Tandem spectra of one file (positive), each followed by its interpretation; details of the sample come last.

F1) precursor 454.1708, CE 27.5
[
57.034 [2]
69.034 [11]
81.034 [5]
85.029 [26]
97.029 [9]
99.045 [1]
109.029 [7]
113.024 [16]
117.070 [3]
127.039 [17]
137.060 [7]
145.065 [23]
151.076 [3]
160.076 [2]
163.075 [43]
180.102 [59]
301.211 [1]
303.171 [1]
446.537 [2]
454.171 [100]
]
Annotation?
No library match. Candidate ion formulas, none certain: C21H28NO10+ 0.87. Small ions: 127.039 C6H7O3+, 113.024 C5H5O3+, 97.029 C5H5O2+, 85.029 C4H5O2+, 69.034 C4H5O+.

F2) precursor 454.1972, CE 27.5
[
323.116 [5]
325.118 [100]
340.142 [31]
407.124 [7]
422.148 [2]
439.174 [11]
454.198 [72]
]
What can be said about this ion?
Ion formula probably C24H28N3O6+.

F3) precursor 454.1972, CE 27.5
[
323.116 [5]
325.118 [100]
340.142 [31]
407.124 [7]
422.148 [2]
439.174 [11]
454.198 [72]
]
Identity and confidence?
Ion formula probably C24H28N3O6+.

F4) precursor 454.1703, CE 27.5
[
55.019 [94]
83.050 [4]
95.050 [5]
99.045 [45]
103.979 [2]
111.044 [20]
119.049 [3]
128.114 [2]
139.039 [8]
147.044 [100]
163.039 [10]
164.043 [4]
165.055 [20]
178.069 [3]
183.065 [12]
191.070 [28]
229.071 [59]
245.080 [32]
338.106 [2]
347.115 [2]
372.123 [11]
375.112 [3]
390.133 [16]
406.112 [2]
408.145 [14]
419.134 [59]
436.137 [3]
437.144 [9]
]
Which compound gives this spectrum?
Likely formula C21H24O10 ([M+NH4]+, ion C21H28NO10+).

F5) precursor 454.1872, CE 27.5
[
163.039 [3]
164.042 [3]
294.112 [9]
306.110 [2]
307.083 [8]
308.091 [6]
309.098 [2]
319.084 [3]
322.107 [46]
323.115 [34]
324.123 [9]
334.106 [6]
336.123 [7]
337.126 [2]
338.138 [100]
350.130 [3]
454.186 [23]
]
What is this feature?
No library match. Candidate ion formulas, none certain: C25H28NO7+ 0.18.

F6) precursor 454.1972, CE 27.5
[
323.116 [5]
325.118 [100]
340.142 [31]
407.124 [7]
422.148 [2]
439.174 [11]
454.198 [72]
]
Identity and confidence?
Ion formula probably C24H28N3O6+.

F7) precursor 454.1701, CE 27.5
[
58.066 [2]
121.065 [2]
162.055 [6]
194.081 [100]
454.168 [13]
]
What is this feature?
Ion formula probably C21H28NO10+.

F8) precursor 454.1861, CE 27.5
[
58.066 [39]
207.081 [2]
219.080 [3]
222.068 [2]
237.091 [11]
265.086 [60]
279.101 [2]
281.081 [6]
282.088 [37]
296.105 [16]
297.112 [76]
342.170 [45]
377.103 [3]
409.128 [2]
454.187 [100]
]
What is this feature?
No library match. Candidate ion formulas, none certain: C25H28NO7+ 0.82. The first would be C25H27NO7 as [M+H]+.

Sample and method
Organism listed for the study: Coptis chinensis
Mass spectrometer: Q Exactive
Title: Reference metabolome of Coptis chinensis, several tissues, redundant spectra removed
